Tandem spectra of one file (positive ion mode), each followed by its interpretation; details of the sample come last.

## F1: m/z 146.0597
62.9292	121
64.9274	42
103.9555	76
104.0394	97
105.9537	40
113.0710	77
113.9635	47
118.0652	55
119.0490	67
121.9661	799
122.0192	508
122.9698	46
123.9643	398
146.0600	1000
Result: Ion formula probably C9H8NO+. May be an in-source fragment. Some main peaks are unassigned, so the spectrum may be mixed. Retention 3.0 min.

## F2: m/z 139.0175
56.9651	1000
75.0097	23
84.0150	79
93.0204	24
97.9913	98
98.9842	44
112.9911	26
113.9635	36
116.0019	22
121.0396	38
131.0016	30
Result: Reads as calcium adduct ion (CaC4H7N2O+). Retention 3.0 min.

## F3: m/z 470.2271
72.0808	62 (C4H10N+)
129.1388	27
146.1652	29
155.1180	20
163.0389	346 (C9H7O3+)
172.1444	29
220.0968	1000 (C12H14NO3+)
234.1121	117 (C13H16NO3+)
237.1237	46 (C12H17N2O3+)
291.1699	155 (C16H23N2O3+)
308.1966	612 (C16H26N3O3+)
452.2185	21
453.2025	30
470.2281	227 (C25H32N3O6+ (precursor))
Result: Tentatively NCCCN(CCCCNC(=O)C=Cc1ccc(O)c(O)c1)C(=O)C=Cc1ccc(O)c(O)c1 or a related isomer (C25H31N3O6, [M+H]+). Retention 3.0 min.
Candidates for C25H31N3O6 [M+H]+, with the chance of each: Di-caffeoyl-spermidine, O=C(C=Cc1ccc(O)c(O)c1)NCCCCNCCCNC(=O)C=Cc1ccc(O)c(O)c1 (30%) | NCCCCN(CCCNC(=O)C=Cc1ccc(O)c(O)c1)C(=O)C=Cc1ccc(O)c(O)c1 (11%) | NCCCN(CCCCNC(=O)C=Cc1ccc(O)c(O)c1)C(=O)C=Cc1ccc(O)c(O)c1 (6%) | something else (53%)

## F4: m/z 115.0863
56.0498	29 (C3H6N+ (loss of C2H5NO))
58.0654	207 (C3H8N+ (loss of C2H3NO))
87.0916	139 (C4H11N2+ (loss of CO))
115.0865	1000 (C5H11N2O+ (precursor))
Result: Tentatively 1,3-Dimethyl-2-imidazolidinone, CN1CCN(C)C1=O (C5H10N2O, [M+H]+). Retention 3.0 min.
Candidates for C5H10N2O [M+H]+, with the chance of each: 1,3-Dimethyl-2-imidazolidinone, CN1CCN(C)C1=O (68%) | 1-methylpiperazin-2-one, CN1CCNCC1=O (7%) | something else (25%)

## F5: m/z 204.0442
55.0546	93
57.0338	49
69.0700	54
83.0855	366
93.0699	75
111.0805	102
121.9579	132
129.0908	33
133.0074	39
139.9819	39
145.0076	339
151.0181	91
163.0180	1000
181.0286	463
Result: By mass alone: 111.0805 C7H11O+, 93.0699 C7H9+, 69.0700 C5H9+, 55.0546 C4H7+. Retention 3.0 min.

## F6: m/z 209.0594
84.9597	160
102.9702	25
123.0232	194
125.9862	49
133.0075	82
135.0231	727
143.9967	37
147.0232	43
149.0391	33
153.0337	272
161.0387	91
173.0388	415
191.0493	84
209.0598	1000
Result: Reads as calcium adduct ion (CaC8H13N2O2+). A better scan would help confirm this. Retention 3.0 min.

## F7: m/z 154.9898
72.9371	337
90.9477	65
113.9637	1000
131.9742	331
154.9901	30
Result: Likely inorganic or metal-containing ion. Retention 3.0 min.

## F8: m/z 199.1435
72.0808	1000 (C4H10N+)
74.0964	127 (C4H12N+)
100.0756	136 (C5H10NO+ (loss of C5H9NO))
106.9919	324
125.0025	576
126.1277	235 (C8H16N+ (loss of C2H3NO2))
128.9508	169
140.0466	65
146.9615	84
154.1226	291 (C9H16NO+ (loss of CH3NO))
158.0028	471
171.1491	194 (C9H19N2O+ (loss of CO))
176.0133	217
199.1440	773 (C10H19N2O2+ (precursor))
Result: Ion formula probably C10H19N2O2+. Retention 3.0 min.
Candidates, with the chance of each: 3,6-Diisopropylpiperazine-2,5-dione, CC(C)C1NC(=O)C(C(C)C)NC1=O as [M+H]+ (35%) | Valylvaline, CC(C)C(N)C(=O)NC(C(=O)O)C(C)C as [M+H-H2O]+ (4%) | 3-ethyl-3-methyl-6-propan-2-ylpiperazine-2,5-dione, CCC1(C)NC(=O)C(C(C)C)NC1=O as [M+H]+ (4%) | something else (57%)

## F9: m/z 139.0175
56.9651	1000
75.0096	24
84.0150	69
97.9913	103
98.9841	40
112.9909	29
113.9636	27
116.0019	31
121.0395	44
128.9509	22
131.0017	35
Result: Reads as calcium adduct ion (CaC4H7N2O+). Retention 3.1 min.

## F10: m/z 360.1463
133.0647	78 (C9H9O+)
135.0804	1000 (C9H11O+)
149.0961	109 (C10H13O+)
175.1118	172 (C12H15O+)
179.1432	293 (C12H19O+)
189.1272	225 (C13H17O+)
191.1429	445 (C13H19O+)
207.1373	79 (C13H19O2+)
209.1535	833 (C13H21O2+)
217.1222	224 (C14H17O2+)
235.1328	533 (C14H19O3+)
286.0734	152 (C12H16NO5S+ (loss of C4H10O))
318.1370	154 (C14H24NO5S+ (loss of C2H2O))
342.1364	160 (C16H24NO5S+ (loss of H2O))
Result: C16H26NO6S+; most likely C16H25NO6S as [M+H]+. No structure assigned. Retention 3.1 min.

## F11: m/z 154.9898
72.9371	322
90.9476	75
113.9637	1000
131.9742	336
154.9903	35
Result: Likely inorganic or metal-containing ion. Retention 3.1 min.

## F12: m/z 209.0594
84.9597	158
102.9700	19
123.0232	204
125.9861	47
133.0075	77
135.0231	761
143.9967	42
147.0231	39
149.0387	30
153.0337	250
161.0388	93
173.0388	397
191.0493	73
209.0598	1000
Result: Reads as calcium adduct ion (CaC8H13N2O2+). A better scan would help confirm this. Retention 3.1 min.

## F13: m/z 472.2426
86.0964	74 (C5H12N+)
89.0596	41
133.0861	36
163.0387	49 (C9H7O3+)
163.1957	36
220.0965	41 (C12H14NO3+)
222.1120	178 (C12H16NO3+)
247.8796	37
381.7259	36
383.1560	35
384.8842	35
431.4003	35
455.2171	134 (C25H31N2O6+ (loss of NH3))
472.2435	1000 (C25H34N3O6+ (precursor))
Result: Ion formula probably C25H34N3O6+. Retention 3.2 min.

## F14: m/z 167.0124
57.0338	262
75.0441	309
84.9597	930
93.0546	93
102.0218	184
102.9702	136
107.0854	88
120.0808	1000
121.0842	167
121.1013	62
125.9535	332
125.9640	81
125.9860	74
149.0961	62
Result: Reads as calcium adduct ion (CaC5H7N2O2+). A better scan would help confirm this. Retention 3.2 min.

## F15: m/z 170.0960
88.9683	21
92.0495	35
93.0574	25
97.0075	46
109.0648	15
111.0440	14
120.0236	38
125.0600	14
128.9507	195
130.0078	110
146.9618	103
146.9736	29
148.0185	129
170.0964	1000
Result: Ion formula probably C12H12N+. Retention 3.2 min.

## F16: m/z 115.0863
56.0498	27 (C3H6N+ (loss of C2H5NO))
58.0654	221 (C3H8N+ (loss of C2H3NO))
87.0916	146 (C4H11N2+ (loss of CO))
115.0865	1000 (C5H11N2O+ (precursor))
Result: Tentatively 1,3-Dimethyl-2-imidazolidinone, CN1CCN(C)C1=O (C5H10N2O, [M+H]+). Retention 3.2 min.
Candidates for C5H10N2O [M+H]+, with the chance of each: 1,3-Dimethyl-2-imidazolidinone, CN1CCN(C)C1=O (68%) | 1-methylpiperazin-2-one, CN1CCNCC1=O (7%) | something else (25%)

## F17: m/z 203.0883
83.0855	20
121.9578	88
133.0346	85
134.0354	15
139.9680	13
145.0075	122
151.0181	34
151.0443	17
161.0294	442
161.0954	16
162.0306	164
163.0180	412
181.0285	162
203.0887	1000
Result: Ion formula probably C7H16NaO5+. Another ion of the same compound would help confirm this. Some main peaks are unassigned, so the spectrum may be mixed. Retention 3.2 min.

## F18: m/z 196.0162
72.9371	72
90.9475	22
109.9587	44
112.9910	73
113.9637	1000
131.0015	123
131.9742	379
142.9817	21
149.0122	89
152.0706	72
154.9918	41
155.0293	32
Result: Reads as iron adduct ion (FeC6H10N3O+). Retention 3.2 min.

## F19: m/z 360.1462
86.0965	965 (C5H12N+)
126.0223	257 (C2H8NO3S+)
135.0802	767 (C9H11O+)
175.1117	644 (C12H15O+)
183.1128	299
189.1273	1000 (C13H17O+)
191.1429	234 (C13H19O+)
200.1389	783
201.1232	288
201.1435	219
209.1534	367 (C13H21O2+)
217.1214	602 (C14H17O2+)
235.1330	363 (C14H19O3+)
342.1361	435 (C16H24NO5S+ (loss of H2O))
Result: C16H26NO6S+; most likely C16H25NO6S as [M+H]+. No structure assigned. Retention 3.2 min.

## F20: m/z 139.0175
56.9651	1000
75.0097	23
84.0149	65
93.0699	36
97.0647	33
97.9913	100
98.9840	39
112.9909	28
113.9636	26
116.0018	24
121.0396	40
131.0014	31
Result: Reads as calcium adduct ion (CaC4H7N2O+). Retention 3.2 min.

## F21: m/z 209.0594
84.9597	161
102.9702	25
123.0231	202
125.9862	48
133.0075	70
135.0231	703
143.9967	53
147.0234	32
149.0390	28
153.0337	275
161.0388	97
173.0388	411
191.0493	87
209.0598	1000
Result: Reads as calcium adduct ion (CaC8H13N2O2+). A better scan would help confirm this. Retention 3.2 min.

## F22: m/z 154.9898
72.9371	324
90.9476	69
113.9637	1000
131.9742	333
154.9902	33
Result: Likely inorganic or metal-containing ion. Retention 3.2 min.

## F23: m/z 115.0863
56.0498	28 (C3H6N+ (loss of C2H5NO))
58.0654	219 (C3H8N+ (loss of C2H3NO))
87.0917	142 (C4H11N2+ (loss of CO))
115.0866	1000 (C5H11N2O+ (precursor))
Result: Tentatively 1,3-Dimethyl-2-imidazolidinone, CN1CCN(C)C1=O (C5H10N2O, [M+H]+). Retention 3.3 min.
Candidates for C5H10N2O [M+H]+, with the chance of each: 1,3-Dimethyl-2-imidazolidinone, CN1CCN(C)C1=O (68%) | 1-methylpiperazin-2-one, CN1CCNCC1=O (7%) | something else (25%)

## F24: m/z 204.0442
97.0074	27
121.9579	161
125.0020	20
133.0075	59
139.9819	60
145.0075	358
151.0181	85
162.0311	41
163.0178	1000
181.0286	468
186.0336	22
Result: Ion formula probably C14H6NO+. May be an in-source fragment. Retention 3.3 min.

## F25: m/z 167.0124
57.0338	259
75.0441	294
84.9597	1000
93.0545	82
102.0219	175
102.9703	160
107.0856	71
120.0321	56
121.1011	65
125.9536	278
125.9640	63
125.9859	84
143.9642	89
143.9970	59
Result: Likely inorganic or metal-containing ion. A better scan would help confirm this. Retention 3.3 min.

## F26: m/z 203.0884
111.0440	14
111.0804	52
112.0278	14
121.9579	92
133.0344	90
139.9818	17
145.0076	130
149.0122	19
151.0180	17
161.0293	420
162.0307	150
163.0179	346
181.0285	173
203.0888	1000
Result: Ion formula probably C7H16NaO5+. Another ion of the same compound would help confirm this. Some main peaks are unassigned, so the spectrum may be mixed. Retention 3.3 min.

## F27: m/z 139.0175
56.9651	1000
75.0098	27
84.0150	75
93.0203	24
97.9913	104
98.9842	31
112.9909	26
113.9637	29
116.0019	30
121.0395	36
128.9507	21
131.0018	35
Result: Reads as calcium adduct ion (CaC4H7N2O+). Retention 3.3 min.

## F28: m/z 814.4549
70.0652	554 (C4H8N+)
85.0284	197 (C4H5O2+)
121.0649	81 (C8H9O+)
161.0963	125 (C11H13O+)
161.1322	88 (C12H17+)
165.0905	72 (C10H13O2+)
178.1223	77 (C11H16NO+)
255.2106	1000 (C19H27+)
273.2212	248 (C19H29O+)
435.2752	296 (C25H39O6+)
545.3474	325 (C32H49O7+)
574.3737	629 (C33H52NO7+)
592.3824	923 (C33H54NO8+)
754.4301	408
Result: C41H68NO15+; most likely C41H67NO15 as [M+H]+. No structure assigned. Retention 3.3 min.

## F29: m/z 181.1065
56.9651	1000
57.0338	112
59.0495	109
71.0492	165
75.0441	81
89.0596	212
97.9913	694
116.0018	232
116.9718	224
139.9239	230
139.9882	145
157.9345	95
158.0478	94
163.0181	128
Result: C7H17O5+; most likely C7H16O5 as [M+H]+. No structure assigned. Some main peaks are unassigned, so the spectrum may be mixed. Retention 3.3 min.

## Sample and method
Species: Ursus arctos
Acquired on: Q Exactive
Sample: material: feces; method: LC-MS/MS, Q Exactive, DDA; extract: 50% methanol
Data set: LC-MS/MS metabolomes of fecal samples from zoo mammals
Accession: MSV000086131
